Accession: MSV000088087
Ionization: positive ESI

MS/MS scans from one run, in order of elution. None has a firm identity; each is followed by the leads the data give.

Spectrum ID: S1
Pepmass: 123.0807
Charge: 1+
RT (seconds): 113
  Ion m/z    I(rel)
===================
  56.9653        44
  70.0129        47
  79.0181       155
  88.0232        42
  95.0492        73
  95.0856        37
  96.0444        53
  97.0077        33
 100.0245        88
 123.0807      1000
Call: Likely formula C8H10O ([M+H]+, ion C8H11O+).

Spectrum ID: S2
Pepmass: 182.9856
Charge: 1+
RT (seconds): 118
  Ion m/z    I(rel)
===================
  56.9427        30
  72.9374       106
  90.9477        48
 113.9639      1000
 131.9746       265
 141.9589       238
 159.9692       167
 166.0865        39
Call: Likely inorganic or metal-containing ion. Confidence 0.80.

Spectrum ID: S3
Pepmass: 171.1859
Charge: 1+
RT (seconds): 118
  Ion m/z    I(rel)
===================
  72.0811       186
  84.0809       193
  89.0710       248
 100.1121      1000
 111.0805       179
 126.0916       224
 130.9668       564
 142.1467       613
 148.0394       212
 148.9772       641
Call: The ion is C10H23N2+. A better scan would help confirm this. Some main peaks are unassigned, so the spectrum may be mixed.

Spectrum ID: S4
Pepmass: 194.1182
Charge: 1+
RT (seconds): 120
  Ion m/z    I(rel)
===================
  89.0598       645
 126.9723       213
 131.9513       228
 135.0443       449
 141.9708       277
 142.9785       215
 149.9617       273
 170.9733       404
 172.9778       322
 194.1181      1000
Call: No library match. Formula: undetermined. Losses from the precursor: C3H9N to 135.0443. Fragments with one fitting formula: 89.0598 C4H9O2+.

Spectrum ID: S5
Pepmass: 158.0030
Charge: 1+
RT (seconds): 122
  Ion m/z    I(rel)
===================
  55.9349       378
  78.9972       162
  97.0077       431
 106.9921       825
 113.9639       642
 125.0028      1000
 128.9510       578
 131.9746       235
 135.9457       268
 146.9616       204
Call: Probably not a sample metabolite as such: iron adduct ion, FeC5H10O2+. A better scan would help confirm this. Confidence 0.95.

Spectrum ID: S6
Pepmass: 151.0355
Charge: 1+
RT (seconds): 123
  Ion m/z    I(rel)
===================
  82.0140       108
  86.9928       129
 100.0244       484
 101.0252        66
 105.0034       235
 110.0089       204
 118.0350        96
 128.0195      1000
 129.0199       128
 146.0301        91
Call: Probably not a sample metabolite as such: magnesium adduct ion, MgC5H7N2O2+. Confidence 0.79.

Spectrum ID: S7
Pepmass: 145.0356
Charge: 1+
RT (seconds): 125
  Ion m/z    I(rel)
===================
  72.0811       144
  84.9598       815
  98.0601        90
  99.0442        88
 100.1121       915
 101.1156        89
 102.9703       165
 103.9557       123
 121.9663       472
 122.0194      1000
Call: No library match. Formula: undetermined. Fragments with one fitting formula: 99.0442 C5H7O2+.

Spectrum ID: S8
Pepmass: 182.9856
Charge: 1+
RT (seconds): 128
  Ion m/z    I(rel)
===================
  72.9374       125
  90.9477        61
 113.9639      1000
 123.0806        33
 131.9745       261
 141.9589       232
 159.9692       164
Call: Likely inorganic or metal-containing ion. Confidence 0.80.

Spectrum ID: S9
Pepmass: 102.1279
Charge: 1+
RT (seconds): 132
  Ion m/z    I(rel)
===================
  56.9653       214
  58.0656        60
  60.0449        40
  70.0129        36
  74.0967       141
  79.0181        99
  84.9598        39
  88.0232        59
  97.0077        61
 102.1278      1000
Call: Likely formula C6H15N ([M+H]+, ion C6H16N+).

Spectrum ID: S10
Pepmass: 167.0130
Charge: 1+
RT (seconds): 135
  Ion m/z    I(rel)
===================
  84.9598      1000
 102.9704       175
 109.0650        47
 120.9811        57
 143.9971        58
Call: Likely inorganic or metal-containing ion. Confidence 0.80.

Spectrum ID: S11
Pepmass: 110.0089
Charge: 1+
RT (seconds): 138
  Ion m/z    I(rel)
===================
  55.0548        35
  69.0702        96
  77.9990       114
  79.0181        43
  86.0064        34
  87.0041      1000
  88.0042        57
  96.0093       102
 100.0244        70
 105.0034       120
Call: Probably not a sample metabolite as such: magnesium adduct ion, MgC3H4NO2+. Confidence 0.94.

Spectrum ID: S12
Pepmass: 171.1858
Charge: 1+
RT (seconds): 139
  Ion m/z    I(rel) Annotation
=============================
  72.0811       146 C4H10N+
  88.9526       115
 100.1121      1000 C6H14N+
 111.0806       196
 113.1075       195 C6H13N2+
 125.0965       159
 130.9668       260
 142.1468       742
 148.9772       329
 171.1856       123 C10H23N2+ precursor
Call: Likely formula C10H22N2 ([M+H]+, ion C10H23N2+). Confidence 0.85.

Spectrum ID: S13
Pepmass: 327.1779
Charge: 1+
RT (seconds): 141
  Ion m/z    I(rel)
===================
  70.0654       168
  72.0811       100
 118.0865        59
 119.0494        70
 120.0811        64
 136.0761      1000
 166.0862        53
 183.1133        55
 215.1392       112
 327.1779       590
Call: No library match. Formula: undetermined. Fragments with one fitting formula: 136.0761 C8H10NO+, 120.0811 C8H10N+, 118.0865 C5H12NO2+, 72.0811 C4H10N+, 70.0654 C4H8N+.

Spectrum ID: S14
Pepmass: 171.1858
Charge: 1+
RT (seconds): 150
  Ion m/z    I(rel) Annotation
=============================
  72.0810       147 C4H10N+
 100.1122      1000 C6H14N+
 109.1014       141
 111.0806       271
 113.1075       245 C6H13N2+
 125.0963       204
 130.9668       185
 142.1468       810
 148.9772       232
 171.1857       212 C10H23N2+ precursor
Call: Likely formula C10H22N2 ([M+H]+, ion C10H23N2+). Confidence 0.88.

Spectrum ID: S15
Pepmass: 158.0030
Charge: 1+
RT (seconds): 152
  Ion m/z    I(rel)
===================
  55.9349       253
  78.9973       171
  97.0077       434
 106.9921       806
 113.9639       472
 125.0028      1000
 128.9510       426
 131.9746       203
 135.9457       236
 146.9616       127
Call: Probably not a sample metabolite as such: iron adduct ion, FeC5H10O2+. A better scan would help confirm this. Confidence 0.94.

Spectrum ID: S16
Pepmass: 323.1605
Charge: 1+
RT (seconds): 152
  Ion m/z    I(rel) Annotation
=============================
  84.0811       136 C5H10N+
  86.0966       106 C5H12N+
 124.0760      1000 C7H10NO+
 125.0796       107
 136.0764       158 C8H10NO+
 152.0710       183 C8H10NO2+
 154.0864       794 C8H12NO2+
 180.0658       493 C9H10NO3+
 198.0771       113 C9H12NO4+
 287.1399       117 C16H19N2O3+
Call: Ion formula probably C16H23N2O5+. Confidence 0.56.
Chance of each structure for C16H22N2O5 [M+H]+: COc1ccc(NC(=O)C(=O)NCC(C)(O)C2CC2)c(OC)c1 0.07; COc1ccc(NC(=O)C(=O)NCC2(O)CCCC2)c(OC)c1 0.06; COc1ccc(OC)c(NC(=O)C(=O)NCC(C)(O)C2CC2)c1 0.04; COc1ccc(OC)c(NC(=O)C(=O)NCC2(O)CCCC2)c1 0.04; something else 0.79

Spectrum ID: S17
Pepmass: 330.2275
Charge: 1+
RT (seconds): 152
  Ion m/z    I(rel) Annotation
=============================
  81.0700        56   C6H9+
  84.0809        54 C5H10N+
  86.0965       141 C5H12N+
 102.0914      1000 C5H12NO+
 103.0948        58
 123.1171       172  C9H15+
 128.1073        62 C7H14NO+
 173.1287       396
 201.1238        77
 330.2276       425 C17H32NO5+ precursor
Call: Likely formula C17H31NO5 ([M+H]+, ion C17H32NO5+). Confidence 0.81.
Chance of each structure for C17H31NO5 [M+H]+: CCOC(=O)CCC(=O)OC1CC(C)(C)N(CCO)C(C)(C)C1 (in silico) 0.19; CCOC(=O)CCC(=O)OC(C)N1C(C)(C)CC(O)CC1(C)C 0.06; something else 0.75

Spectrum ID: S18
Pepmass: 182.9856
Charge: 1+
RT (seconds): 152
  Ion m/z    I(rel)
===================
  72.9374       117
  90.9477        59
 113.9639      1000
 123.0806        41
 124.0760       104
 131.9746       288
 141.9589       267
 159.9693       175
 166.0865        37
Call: Likely inorganic or metal-containing ion. Confidence 0.80.

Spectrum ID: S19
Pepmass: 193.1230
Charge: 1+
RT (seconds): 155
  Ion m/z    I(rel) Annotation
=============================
  58.0656       179
  91.0543       159   C7H7+
 119.0857       173  C9H11+
 133.1015      1000 C10H13+
 135.0445       313 C8H7O2+
 135.1173       214 C10H15+
 146.0604       138
 147.1173       215 C11H15+
 170.9733       339
 193.1228       186 C12H17O2+ precursor
Call: Likely formula C12H16O2 ([M+H]+, ion C12H17O2+). Confidence 0.84.

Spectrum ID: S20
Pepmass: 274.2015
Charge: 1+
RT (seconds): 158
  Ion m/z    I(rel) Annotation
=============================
  86.0965       808 C5H12N+
 103.0391       166 C4H7O3+
 126.0553       536 C6H8NO2+
 127.0392       197 C6H7O3+
 132.1021       362 C6H14NO2+
 193.1228       179 C12H17O2+
 194.1181      1000 C11H16NO2+
 212.1283       245 C11H18NO3+
 240.1229       156
 258.1337       153
Call: Ion formula probably C14H28NO4+. Likely class: Carboxylic acids and derivatives. Confidence 0.64.

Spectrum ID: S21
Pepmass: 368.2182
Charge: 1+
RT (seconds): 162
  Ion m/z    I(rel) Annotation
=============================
 124.0760       109 C7H10NO+
 163.0390        87 C9H7O3+
 164.0706       615 C9H10NO2+
 165.0740        68
 182.0816      1000 C9H12NO3+
 183.0850       105
Call: Ion formula probably C18H30N3O5+. Another ion of the same compound would help confirm this. Confidence 0.86.

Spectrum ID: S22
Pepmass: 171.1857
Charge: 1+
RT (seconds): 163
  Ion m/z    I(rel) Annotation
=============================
  72.0811       145 C4H10N+
  89.0711        93
 100.1122      1000 C6H14N+
 111.0806       222
 113.1075       184 C6H13N2+
 125.0964       141
 130.9668       126
 142.1468       768
 148.9772       162
 171.1857       169 C10H23N2+ precursor
Call: Likely formula C10H22N2 ([M+H]+, ion C10H23N2+). Confidence 0.86.
Chance of each structure for C10H22N2 [M+H]+: N,N,N',N'-tetraethylethene-1,2-diamine, CCN(C=CN(CC)CC)CC 0.15; something else 0.85

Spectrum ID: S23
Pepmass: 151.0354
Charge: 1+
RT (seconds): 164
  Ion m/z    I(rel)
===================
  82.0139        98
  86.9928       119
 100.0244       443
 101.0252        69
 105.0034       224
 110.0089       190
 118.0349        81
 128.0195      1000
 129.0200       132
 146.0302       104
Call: Probably not a sample metabolite as such: magnesium adduct ion, MgC5H7N2O2+. Confidence 0.79.

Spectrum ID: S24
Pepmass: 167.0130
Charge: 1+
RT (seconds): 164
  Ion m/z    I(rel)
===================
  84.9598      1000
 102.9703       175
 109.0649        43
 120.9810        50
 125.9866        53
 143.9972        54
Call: Likely inorganic or metal-containing ion. Confidence 0.80.

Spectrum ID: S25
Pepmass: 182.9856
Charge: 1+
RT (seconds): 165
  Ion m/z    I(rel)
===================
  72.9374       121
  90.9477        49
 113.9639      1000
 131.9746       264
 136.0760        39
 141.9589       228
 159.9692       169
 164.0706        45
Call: Likely inorganic or metal-containing ion. Confidence 0.80.

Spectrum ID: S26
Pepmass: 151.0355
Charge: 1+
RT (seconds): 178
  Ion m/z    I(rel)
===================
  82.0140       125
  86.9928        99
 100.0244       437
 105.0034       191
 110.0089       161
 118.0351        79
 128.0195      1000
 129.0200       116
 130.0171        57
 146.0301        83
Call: Probably not a sample metabolite as such: magnesium adduct ion, MgC5H7N2O2+. Confidence 0.79.

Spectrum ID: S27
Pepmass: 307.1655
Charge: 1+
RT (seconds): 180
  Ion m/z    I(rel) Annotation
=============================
 124.0760       704 C7H10NO+
 126.0916       132 C7H12NO+
 136.0761       119 C8H10NO+
 138.0919       110 C8H12NO+
 164.0706      1000 C9H10NO2+
 165.0741        94
 166.0864       347 C9H12NO2+
 182.0816       484 C9H12NO3+
 184.0972       212 C9H14NO3+
 255.1593        81
Call: Ion formula probably C16H23N2O4+. A better scan would help confirm this. Confidence 0.72.

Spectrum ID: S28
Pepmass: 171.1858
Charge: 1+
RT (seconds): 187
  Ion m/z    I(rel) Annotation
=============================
  72.0811       138 C4H10N+
  89.0710       167
 100.1121       997 C6H14N+
 113.1075       236 C6H13N2+
 130.9667       115
 142.1468      1000
 143.1499       102
 148.9772       142
 150.0143        97
 171.1857       203 C10H23N2+ precursor
Call: Likely formula C10H22N2 ([M+H]+, ion C10H23N2+). Confidence 0.87.
Chance of each structure for C10H22N2 [M+H]+: N,N,N',N'-tetraethylethene-1,2-diamine, CCN(C=CN(CC)CC)CC 0.15; something else 0.85

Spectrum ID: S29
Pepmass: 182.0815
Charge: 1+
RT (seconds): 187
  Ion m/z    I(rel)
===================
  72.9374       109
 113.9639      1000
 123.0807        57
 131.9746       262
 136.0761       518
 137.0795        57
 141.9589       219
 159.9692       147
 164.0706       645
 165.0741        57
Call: Ion formula probably C9H12NO3+. Some main peaks are unassigned, so the spectrum may be mixed.

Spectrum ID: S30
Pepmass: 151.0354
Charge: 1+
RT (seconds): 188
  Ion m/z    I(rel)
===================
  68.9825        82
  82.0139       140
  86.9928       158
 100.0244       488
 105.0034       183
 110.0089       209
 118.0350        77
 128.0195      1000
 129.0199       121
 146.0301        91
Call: Probably not a sample metabolite as such: magnesium adduct ion, MgC5H7N2O2+. Confidence 0.79.

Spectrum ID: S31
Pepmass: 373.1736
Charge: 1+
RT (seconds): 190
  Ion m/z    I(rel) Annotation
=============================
  72.0811       150 C4H10N+
  86.0965       212 C5H12N+
  91.8892        92
 160.1332        61 C8H18NO2+
 187.1445       135 C9H19N2O2+
 204.0636       502 C9H11NNaO3+
 206.0428       176 C8H9NNaO4+
 232.0946        86 C11H15NNaO3+
 357.0968        95
 373.1736      1000 C18H26N2NaO5+ precursor
Call: Ion formula probably C18H26N2NaO5+. Another ion of the same compound would help confirm this. Confidence 0.88.

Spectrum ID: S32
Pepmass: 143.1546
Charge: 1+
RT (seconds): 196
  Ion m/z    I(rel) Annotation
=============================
  72.0811       209 C4H10N+
  79.0181       117
  84.9598       677
 100.1121       485 C6H14N+
 102.9703       112
 114.1154      1000
 120.0238       286
 121.9664       245
 122.0195       153
 143.1546       172 C8H19N2+ precursor
Call: Likely formula C8H18N2 ([M+H]+, ion C8H19N2+). Confidence 0.73.

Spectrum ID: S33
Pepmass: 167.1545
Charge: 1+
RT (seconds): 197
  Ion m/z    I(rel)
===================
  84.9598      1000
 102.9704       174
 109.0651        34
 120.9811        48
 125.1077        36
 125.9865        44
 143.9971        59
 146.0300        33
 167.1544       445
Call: Ion formula probably C10H19N2+. The call may need more than this one scan. Some main peaks are unassigned, so the spectrum may be mixed.

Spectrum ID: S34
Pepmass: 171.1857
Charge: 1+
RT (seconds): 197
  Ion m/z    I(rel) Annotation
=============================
  72.0811       140 C4H10N+
  86.0965        91 C5H12N+
  89.0710        97
 100.1121       967 C6H14N+
 113.1075       264 C6H13N2+
 130.9668        75
 142.1468      1000
 143.1499        80
 148.9771        79
 171.1857       192 C10H23N2+ precursor
Call: Likely formula C10H22N2 ([M+H]+, ion C10H23N2+). Confidence 0.88.
Chance of each structure for C10H22N2 [M+H]+: N,N,N',N'-tetraethylethene-1,2-diamine, CCN(C=CN(CC)CC)CC 0.15; something else 0.85
